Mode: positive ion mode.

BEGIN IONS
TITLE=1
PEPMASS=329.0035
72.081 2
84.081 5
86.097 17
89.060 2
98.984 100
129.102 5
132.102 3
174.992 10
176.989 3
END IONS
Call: Small ions: 86.097 C5H12N+. Often a marker: 86.097 (leucine or isoleucine immonium); isomers are possible. Formula: undetermined. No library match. Retention time: 544 s.

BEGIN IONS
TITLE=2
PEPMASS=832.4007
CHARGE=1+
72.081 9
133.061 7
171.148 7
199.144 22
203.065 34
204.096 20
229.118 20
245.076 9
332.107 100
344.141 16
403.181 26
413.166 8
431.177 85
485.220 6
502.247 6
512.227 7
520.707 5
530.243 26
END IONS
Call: Small ions: 72.081 C4H10N+. Formula: undetermined. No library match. Retention time: 543 s.

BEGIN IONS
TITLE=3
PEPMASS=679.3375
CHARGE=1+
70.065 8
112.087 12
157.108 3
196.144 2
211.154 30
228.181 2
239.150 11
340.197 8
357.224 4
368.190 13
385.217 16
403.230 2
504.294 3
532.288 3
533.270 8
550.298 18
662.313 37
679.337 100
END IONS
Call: Neutral losses: NH3 to 662.313, C5H7NO3 to 550.298. Small ions: 157.108 C6H13N4O+, 112.087 C5H10N3+, 70.065 C4H8N+. Often a marker: 70.065 (proline immonium); isomers are possible. Candidate ion formulas, none certain: C29H51N4O14+ 0.30; C30H47N8O10+ 0.17. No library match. Retention time: 551 s.

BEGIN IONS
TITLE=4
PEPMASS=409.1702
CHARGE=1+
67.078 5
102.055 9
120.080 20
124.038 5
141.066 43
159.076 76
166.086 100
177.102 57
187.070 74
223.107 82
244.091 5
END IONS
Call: Fragments: 223.107 C11H15N2O3+, 166.086 C9H12NO2+. Likely formula C18H24N4O7 ([M+H]+, ion C18H25N4O7+). Class: Polypeptides. Retention time: 553 s.
Candidates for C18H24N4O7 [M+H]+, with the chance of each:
- NCC(=O)NC(CCC(=O)O)C(=O)NCC(=O)NC(Cc1ccccc1)C(=O)O (in silico) 7%
- NC(CCC(=O)O)C(=O)NCC(=O)NCC(=O)NC(Cc1ccccc1)C(=O)O (in silico) 4%
- CC(NC(=O)C(N)CC(=O)O)C(=O)NCC(=O)NC(Cc1ccccc1)C(=O)O (in silico) 3%
- not listed 86%

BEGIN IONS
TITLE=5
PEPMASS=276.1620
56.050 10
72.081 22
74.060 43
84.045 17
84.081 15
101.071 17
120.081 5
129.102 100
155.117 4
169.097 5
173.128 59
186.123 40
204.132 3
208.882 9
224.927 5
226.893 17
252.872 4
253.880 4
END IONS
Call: Small ions: 84.081 C5H10N+, 84.045 C4H6NO+, 74.060 C3H8NO+, 72.081 C4H10N+, 56.050 C3H6N+. Often a marker: 84.081 (lysine or pipecolate immonium), 84.045 (glutamate or glutamine fragment); isomers are possible. Formula: undetermined. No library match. Retention time: 545 s.

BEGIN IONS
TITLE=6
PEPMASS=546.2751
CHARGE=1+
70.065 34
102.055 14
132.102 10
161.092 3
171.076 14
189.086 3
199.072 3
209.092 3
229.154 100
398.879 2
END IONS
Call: Small ions: 171.076 C7H11N2O3+, 132.102 C6H14NO2+, 102.055 C4H8NO2+, 70.065 C4H8N+. Often a marker: 70.065 (proline immonium); isomers are possible. Formula: undetermined. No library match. Retention time: 553 s.

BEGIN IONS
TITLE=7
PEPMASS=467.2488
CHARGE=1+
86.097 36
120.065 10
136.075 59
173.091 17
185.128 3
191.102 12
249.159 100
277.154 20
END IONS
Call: Assigned ions: 277.154 C15H21N2O3+, 249.159 C14H21N2O2+, 191.102 C7H15N2O4+, 173.091 C7H13N2O3+, 136.075 C8H10NO+, 86.097 C5H12N+. Ion formula probably C22H35N4O7+. Retention time: 529 s.

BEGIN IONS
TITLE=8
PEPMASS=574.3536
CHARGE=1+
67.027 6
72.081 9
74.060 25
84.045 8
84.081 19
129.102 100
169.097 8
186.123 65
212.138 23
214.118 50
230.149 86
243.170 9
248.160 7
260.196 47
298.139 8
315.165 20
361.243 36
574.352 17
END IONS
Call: Peaks explained: 230.149 C10H20N3O3+, 214.118 C9H16N3O3+, 186.123 C8H16N3O2+, 129.102 C6H13N2O+. Ion formula probably C25H48N7O8+. Retention time: 532 s.

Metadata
Organism or sample type: Planococcus maritimus
Instrument: Q Exactive Plus
Preparation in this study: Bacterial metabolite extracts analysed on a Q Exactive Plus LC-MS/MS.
Sample: material: bacterial metabolite extract; setting: Wadden Sea isolate
Title: microbeMASST submission MPI Bremen
